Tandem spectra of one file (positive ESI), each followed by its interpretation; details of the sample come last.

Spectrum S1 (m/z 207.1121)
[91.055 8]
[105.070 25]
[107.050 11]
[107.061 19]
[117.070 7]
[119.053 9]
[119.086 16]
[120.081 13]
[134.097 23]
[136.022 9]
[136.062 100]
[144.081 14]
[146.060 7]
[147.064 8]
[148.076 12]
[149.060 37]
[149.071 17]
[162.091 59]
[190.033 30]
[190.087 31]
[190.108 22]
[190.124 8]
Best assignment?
Precursor loses NH3 to 190.087, CH3NO to 162.091. By mass alone: 144.081 C10H10N+, 136.062 C5H6N5+, 134.097 C9H12N+, 120.081 C8H10N+, 119.086 C9H11+, 117.070 C9H9+, 107.061 C6H7N2+, 107.050 C7H7O+, 105.070 C8H9+, 91.055 C7H7+. Commonly read as 136.062 (protonated adenine), though other structures fit. Eluted at 236 s.

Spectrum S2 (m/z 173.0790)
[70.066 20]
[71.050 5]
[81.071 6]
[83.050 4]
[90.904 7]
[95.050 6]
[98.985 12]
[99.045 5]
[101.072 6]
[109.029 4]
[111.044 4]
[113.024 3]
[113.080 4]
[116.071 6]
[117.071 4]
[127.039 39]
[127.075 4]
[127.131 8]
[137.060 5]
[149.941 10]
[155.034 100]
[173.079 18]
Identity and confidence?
By mass alone: 127.039 C6H7O3+, 116.071 C5H10NO2+, 101.072 C4H9N2O+, 99.045 C5H7O2+. Eluted at 245 s.

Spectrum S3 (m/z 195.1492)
[70.066 77] "C4H8N+"
[72.081 100] "C4H10N+"
[81.070 18] "C6H9+"
[95.086 8] "C7H11+"
[98.061 41] "C5H8NO+ (C6H11N lost)"
[99.020 11]
[100.076 11] "C5H10NO+ (C6H9N lost)"
[105.070 8] "C8H9+ (C3H10N2O lost)"
[124.112 29] "C8H14N+ (C3H5NO lost)"
[127.087 8] "C6H11N2O+ (C5H8 lost)"
[137.071 13] "C7H9N2O+ (C4H10 lost)"
[141.139 16] "C8H17N2+ (C3H2O lost)"
[152.070 11]
[154.061 13]
[154.074 10]
[155.081 12]
[168.078 34]
[169.073 14]
[169.134 43] "C9H17N2O+ (C2H2 lost)"
[179.081 11]
[179.119 26] "C10H15N2O+ (CH4 lost)"
[182.044 9]
Which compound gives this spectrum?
Ion formula probably C11H19N2O+. Estimated probability 0.63. Eluted at 259 s.

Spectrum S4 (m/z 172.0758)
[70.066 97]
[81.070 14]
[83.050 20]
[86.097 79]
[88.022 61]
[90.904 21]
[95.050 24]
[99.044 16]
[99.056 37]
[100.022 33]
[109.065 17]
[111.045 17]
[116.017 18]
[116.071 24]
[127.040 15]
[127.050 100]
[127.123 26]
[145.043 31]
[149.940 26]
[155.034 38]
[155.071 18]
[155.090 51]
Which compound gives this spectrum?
Ion formula probably C11H10NO+. Possibly formed in the source. Some main peaks are unassigned, so the spectrum may be mixed. Eluted at 261 s.

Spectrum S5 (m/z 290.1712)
[70.066 19] "C4H8N+"
[74.061 14] "C3H8NO+"
[86.061 13] "C4H8NO+"
[86.097 62] "C5H12N+"
[87.056 4]
[96.045 6] "C5H6NO+"
[112.076 14] "C6H10NO+"
[113.071 11] "C5H9N2O+"
[114.055 5] "C5H8NO2+"
[116.071 9] "C5H10NO2+"
[131.082 29] "C5H11N2O2+"
[132.102 25] "C6H14NO2+"
[138.055 6] "C7H8NO2+"
[159.077 23] "C6H11N2O3+"
[159.113 9] "C7H15N2O2+"
[173.128 6] "C8H17N2O2+"
[174.039 100]
[177.087 11] "C6H13N2O4+"
[201.123 8] "C9H17N2O3+ (C3H7NO2 lost)"
[203.103 7] "C8H15N2O4+ (C4H9NO lost)"
[245.112 4]
[272.161 6] "C12H22N3O4+ (H2O lost)"
Best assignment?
Ion formula probably C12H24N3O5+. A better scan would help confirm this. Estimated probability 0.89. Eluted at 264 s.

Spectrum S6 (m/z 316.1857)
[70.066 39] "C4H8N+"
[72.081 9] "C4H10N+"
[74.097 6] "C4H12N+"
[86.097 100] "C5H12N+"
[88.040 6] "C3H6NO2+"
[112.087 5] "C5H10N3+"
[114.055 8] "C5H8NO2+"
[115.087 5] "C5H11N2O+"
[116.071 8] "C5H10NO2+"
[130.098 6] "C5H12N3O+"
[141.102 5] "C7H13N2O+"
[142.086 6] "C7H12NO2+"
[158.092 5] "C6H12N3O2+"
[159.077 5] "C6H11N2O3+"
[175.119 24]
[183.112 9] "C9H15N2O2+"
[187.071 5] "C7H11N2O4+"
[187.108 6] "C8H15N2O3+"
[201.098 82]
[201.123 23] "C9H17N2O3+"
[205.082 15] "C7H13N2O5+"
[229.118 25] "C10H17N2O4+ (C4H9NO lost)"
What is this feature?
C14H26N3O5+; most likely C14H25N3O5 as [M+H]+. No structure assigned. A better scan would help confirm this. Estimated probability 0.71. Eluted at 267 s.

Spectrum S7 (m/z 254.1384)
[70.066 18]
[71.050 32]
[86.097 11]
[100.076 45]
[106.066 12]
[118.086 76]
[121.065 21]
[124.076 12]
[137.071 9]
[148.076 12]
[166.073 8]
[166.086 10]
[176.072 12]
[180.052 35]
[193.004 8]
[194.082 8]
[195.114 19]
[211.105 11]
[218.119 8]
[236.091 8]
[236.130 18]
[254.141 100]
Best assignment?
By mass alone: 166.073 C6H8N5O+, 124.076 C7H10NO+, 121.065 C8H9O+, 118.086 C5H12NO2+, 106.066 C7H8N+, 100.076 C5H10NO+. Eluted at 274 s.

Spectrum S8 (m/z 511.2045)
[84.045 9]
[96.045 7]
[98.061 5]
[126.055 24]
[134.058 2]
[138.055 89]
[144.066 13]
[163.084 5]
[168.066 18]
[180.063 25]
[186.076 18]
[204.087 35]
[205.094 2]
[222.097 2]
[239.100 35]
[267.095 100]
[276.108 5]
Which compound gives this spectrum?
Tentative formulas, best first: C25H32N2NaO8+, score 0.33. By mass alone: 168.066 C8H10NO3+, 144.066 C6H10NO3+, 138.055 C7H8NO2+, 126.055 C6H8NO2+, 98.061 C5H8NO+, 96.045 C5H6NO+, 84.045 C4H6NO+. Eluted at 278 s.

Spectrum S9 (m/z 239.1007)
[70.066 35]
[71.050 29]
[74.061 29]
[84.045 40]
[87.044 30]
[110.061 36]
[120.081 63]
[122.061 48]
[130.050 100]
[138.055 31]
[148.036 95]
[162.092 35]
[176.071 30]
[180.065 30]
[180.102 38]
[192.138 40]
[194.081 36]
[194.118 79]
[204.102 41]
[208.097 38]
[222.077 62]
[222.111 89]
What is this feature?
Precursor loses CH3NO to 194.081. By mass alone: 138.055 C7H8NO2+, 130.050 C5H8NO3+, 110.061 C6H8NO+, 87.044 C4H7O2+, 84.045 C4H6NO+, 74.061 C3H8NO+, 71.050 C4H7O+. Commonly read as 84.045 (glutamate or glutamine fragment), though other structures fit. Eluted at 278 s.

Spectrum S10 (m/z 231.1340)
[70.066 13] "C4H8N+"
[72.045 18] "C3H6NO+"
[74.061 47] "C3H8NO+"
[81.071 9] "C6H9+"
[82.066 11] "C5H8N+"
[86.097 100] "C5H12N+"
[93.071 13] "C7H9+"
[95.087 9] "C7H11+"
[98.061 20] "C5H8NO+"
[102.055 8] "C4H8NO2+"
[104.071 22] "C4H10NO2+"
[105.071 8] "C8H9+"
[114.055 73] "C5H8NO2+"
[120.066 70] "C4H10NO3+"
[131.086 8]
[146.081 20] "C6H12NO3+ (C4H7NO lost)"
[187.109 8] "C8H15N2O3+ (C2H4O lost)"
[187.148 17]
[215.093 13]
[215.119 8]
[215.142 8]
[216.066 10]
Identity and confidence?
C10H19N2O4+; most likely C10H18N2O4 as [M+H]+. No structure assigned. Class: Carboxylic acids and derivatives. Estimated probability 0.72. Eluted at 284 s.

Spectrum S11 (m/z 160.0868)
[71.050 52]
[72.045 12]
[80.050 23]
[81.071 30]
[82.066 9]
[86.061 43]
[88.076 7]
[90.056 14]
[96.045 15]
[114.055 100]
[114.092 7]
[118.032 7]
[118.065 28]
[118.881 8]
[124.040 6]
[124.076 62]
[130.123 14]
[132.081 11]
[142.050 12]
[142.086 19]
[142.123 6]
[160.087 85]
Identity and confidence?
Ion formula probably C9H10N3+. The call may need more than this one scan. Eluted at 286 s.

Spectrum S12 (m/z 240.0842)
[70.066 9] "C4H8N+"
[72.082 7] "C4H10N+"
[83.011 7] "C2H4NaO2+"
[84.045 3] "C4H6NO+"
[84.081 3] "C5H10N+"
[120.081 2] "C8H10N+"
[121.077 3]
[122.060 3] "C7H8NO+"
[130.050 2] "C5H8NO3+"
[134.060 3] "C8H8NO+"
[138.055 4] "C7H8NO2+"
[144.066 2]
[148.037 59] "C6H7NNaO2+ (C3H8O3 lost)"
[152.071 3] "C8H10NO2+ (CH5NaO3 lost)"
[162.056 3] "C9H8NO2+ (H7NaO3 lost)"
[180.064 9] "C7H11NNaO3+ (C2H4O2 lost)"
[180.102 2]
[194.130 6]
[222.076 3]
[222.112 6]
[223.108 3]
[240.084 100] "precursor"
Best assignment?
Ion formula probably C9H15NNaO5+. Estimated probability 0.51. Eluted at 298 s.

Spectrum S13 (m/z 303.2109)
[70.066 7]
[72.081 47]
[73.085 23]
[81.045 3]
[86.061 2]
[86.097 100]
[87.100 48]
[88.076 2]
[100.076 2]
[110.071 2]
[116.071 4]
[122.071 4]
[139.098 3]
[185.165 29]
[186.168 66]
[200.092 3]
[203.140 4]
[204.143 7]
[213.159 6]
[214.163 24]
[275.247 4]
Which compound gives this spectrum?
Ion formula probably C14H28N3O4+. The selected precursor is its M+1 isotope peak. Estimated probability 0.64. Eluted at 310 s.

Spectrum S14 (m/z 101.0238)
[73.029 100] "C3H5O2+ (CO lost)"
[91.039 5]
[101.024 25] "precursor"
Annotation?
Ion formula probably C4H5O3+. Possibly formed in the source. Estimated probability 0.89. Eluted at 328 s.

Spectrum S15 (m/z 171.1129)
[70.066 100] "C4H8N+"
[71.050 5] "C4H7O+"
[72.081 7] "C4H10N+ (C4H5NO2 lost)"
[83.050 36] "C5H7O+ (C3H8N2O lost)"
[86.097 15] "C5H12N+ (C3H3NO2 lost)"
[87.056 10] "C3H7N2O+ (C5H8O lost)"
[90.904 9]
[95.050 28] "C6H7O+ (C2H8N2O lost)"
[96.045 5] "C5H6NO+ (C3H9NO lost)"
[99.045 5] "C5H7O2+ (C3H8N2 lost)"
[99.092 5] "C5H11N2+ (C3H4O2 lost)"
[100.076 39] "C5H10NO+ (C3H5NO lost)"
[113.060 27] "C6H9O2+ (C2H6N2 lost)"
[114.055 19] "C5H8NO2+ (C3H7N lost)"
[114.092 37] "C6H12NO+ (C2H3NO lost)"
[116.071 12] "C5H10NO2+ (C3H5N lost)"
[117.103 9] "C5H13N2O+ (C3H2O lost)"
[127.087 5] "C6H11N2O+ (C2H4O lost)"
[128.107 20] "C7H14NO+ (HNCO lost)"
[131.118 7]
[149.940 17]
[155.070 6]
Identity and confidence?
C8H15N2O2+; most likely C8H14N2O2 as [M+H]+. No structure assigned. Estimated probability 0.84. Eluted at 365 s.

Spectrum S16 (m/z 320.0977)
[71.033 4]
[72.081 4] "C4H10N+"
[74.061 5] "C3H8NO+"
[84.045 9] "C4H6NO+"
[85.048 4]
[86.097 5] "C5H12N+"
[96.045 5] "C5H6NO+"
[112.040 29] "C5H6NO2+"
[113.043 21]
[116.035 58] "C4H6NO3+"
[117.038 25]
[126.055 4] "C6H8NO2+"
[136.062 6]
[138.055 15] "C7H8NO2+"
[158.045 94] "C6H8NO4+"
[159.049 100]
[161.093 4]
[168.065 4] "C8H10NO3+"
[220.136 4]
[241.025 7]
[259.035 5]
[276.108 7] "C11H18NO7+ (CO2 lost)"
What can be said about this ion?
C12H18NO9+; most likely C12H17NO9 as [M+H]+. No structure assigned. Estimated probability 0.73. Eluted at 381 s.

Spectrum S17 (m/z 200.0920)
[70.066 19] "C4H8N+"
[82.066 20] "C5H8N+"
[84.045 37] "C4H6NO+"
[84.081 22] "C5H10N+"
[98.061 22] "C5H8NO+"
[112.040 23] "C5H6NO2+ (C4H8O2 lost)"
[112.076 22] "C6H10NO+ (C3H4O3 lost)"
[114.055 23] "C5H8NO2+ (C4H6O2 lost)"
[122.060 19] "C7H8NO+ (C2H6O3 lost)"
[127.087 100]
[128.951 30]
[130.050 21] "C5H8NO3+ (C4H6O lost)"
[136.076 21] "C8H10NO+ (CH2O2 + H2O lost)"
[140.071 53] "C7H10NO2+ (C2H4O2 lost)"
[146.961 29]
[154.086 73] "C8H12NO2+ (CH2O2 lost)"
[154.123 22]
[158.154 66]
[173.092 62]
[176.985 23]
[182.081 43] "C9H12NO3+ (H2O lost)"
[200.091 61] "precursor"
What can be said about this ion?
Ion formula probably C9H14NO4+. Estimated probability 0.84. Eluted at 408 s.

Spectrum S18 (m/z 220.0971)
[70.029 4]
[72.045 8] "C3H6NO+"
[73.029 3]
[85.065 10] "C5H9O+"
[86.097 2]
[90.055 100] "C3H8NO2+"
[95.050 6] "C6H7O+"
[98.024 12] "C4H4NO2+"
[100.040 2]
[103.076 8]
[113.060 3]
[116.034 17] "C4H6NO3+"
[124.076 18] "C7H10NO+ (C5H4O2 lost)"
[142.086 9]
[160.097 3]
[166.086 3]
[174.091 3]
[174.112 3]
[184.097 25]
[202.087 5] "C12H12NO2+ (H2O lost)"
[202.107 34]
[220.097 7] "precursor"
What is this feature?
Ion formula probably C12H14NO3+. Estimated probability 0.71. Eluted at 409 s.

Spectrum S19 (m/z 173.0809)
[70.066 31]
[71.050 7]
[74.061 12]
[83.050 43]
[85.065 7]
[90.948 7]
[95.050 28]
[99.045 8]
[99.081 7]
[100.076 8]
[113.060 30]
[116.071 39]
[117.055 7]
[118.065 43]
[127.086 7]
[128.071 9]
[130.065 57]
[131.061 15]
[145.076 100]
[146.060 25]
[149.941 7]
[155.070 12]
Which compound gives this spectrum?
Precursor loses H2O to 155.070, C2H4O2 to 113.060. By mass alone: 155.070 C8H11O3+, 145.076 C9H9N2+, 131.061 C8H7N2+, 130.065 C9H8N+, 128.071 C6H10NO2+, 118.065 C8H8N+, 117.055 C5H9O3+, 116.071 C5H10NO2+, 113.060 C6H9O2+, 100.076 C5H10NO+, 99.081 C6H11O+, 99.045 C5H7O2+, 95.050 C6H7O+, 85.065 C5H9O+, 83.050 C5H7O+, 71.050 C4H7O+. Commonly read as 130.065 (indole methylene), though other structures fit. Eluted at 425 s.

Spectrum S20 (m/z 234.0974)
[70.066 100] "C4H8N+"
[72.082 88] "C4H10N+"
[81.070 13] "C6H9+"
[84.081 17] "C5H10N+"
[86.097 28] "C5H12N+"
[87.056 13]
[105.038 21]
[105.070 18] "C8H9+"
[110.072 44]
[116.071 16] "C5H10NO2+"
[120.081 69] "C8H10N+"
[130.065 26]
[136.076 27] "C8H10NO+ (CH6O5 lost)"
[144.081 18]
[147.092 16]
[162.092 19]
[172.076 13]
[175.087 25]
[176.071 14]
[207.113 33]
[212.023 16]
[217.098 67]
Identity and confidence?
Ion formula probably C9H16NO6+. Estimated probability 0.58. Eluted at 432 s.
Candidates for C9H15NO6 [M+H]+, with the chance of each: 3-[bis(2-carboxyethyl)amino]propanoic acid, O=C(O)CCN(CCC(=O)O)CCC(=O)O (0.10); none of these (0.90)

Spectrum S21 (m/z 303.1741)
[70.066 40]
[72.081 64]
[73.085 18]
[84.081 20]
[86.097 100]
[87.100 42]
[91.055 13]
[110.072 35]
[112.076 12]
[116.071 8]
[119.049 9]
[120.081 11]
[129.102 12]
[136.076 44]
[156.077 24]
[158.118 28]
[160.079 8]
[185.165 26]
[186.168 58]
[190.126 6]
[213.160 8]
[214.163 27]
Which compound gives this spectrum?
By mass alone: 158.118 C8H16NO2+, 129.102 C6H13N2O+, 116.071 C5H10NO2+, 112.076 C6H10NO+, 91.055 C7H7+, 86.097 C5H12N+, 84.081 C5H10N+, 72.081 C4H10N+. Commonly read as 86.097 (leucine or isoleucine immonium), 84.081 (lysine or pipecolate immonium), though other structures fit. Eluted at 438 s.

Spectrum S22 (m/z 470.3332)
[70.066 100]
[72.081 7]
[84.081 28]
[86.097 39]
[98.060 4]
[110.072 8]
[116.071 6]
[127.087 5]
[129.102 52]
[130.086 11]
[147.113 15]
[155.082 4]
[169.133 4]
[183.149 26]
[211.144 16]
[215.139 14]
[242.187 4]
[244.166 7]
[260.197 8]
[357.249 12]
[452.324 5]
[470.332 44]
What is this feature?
Tentative formulas, best first: C23H44N5O5+, score 0.81. Top candidate: [M+H]+ of C23H43N5O5. If C23H44N5O5+: assigned ions: 452.324 C23H42N5O4+, 357.249 C17H33N4O4+, 260.197 C12H26N3O3+, 244.166 C11H22N3O3+, 215.139 C10H19N2O3+, 211.144 C11H19N2O2+, 183.149 C10H19N2O+, 155.082 C7H11N2O2+, 147.113 C6H15N2O2+, 130.086 C6H12NO2+, 129.102 C6H13N2O+, 127.087 C6H11N2O+, 116.071 C5H10NO2+, 110.072 C5H8N3+, 86.097 C5H12N+, 84.081 C5H10N+, 72.081 C4H10N+, 70.066 C4H8N+. Eluted at 449 s.

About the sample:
Source: Streptomyces scabies
MS platform: Q Exactive
Extract: methanol
Medium: MYM
Genotype: knockout
Title: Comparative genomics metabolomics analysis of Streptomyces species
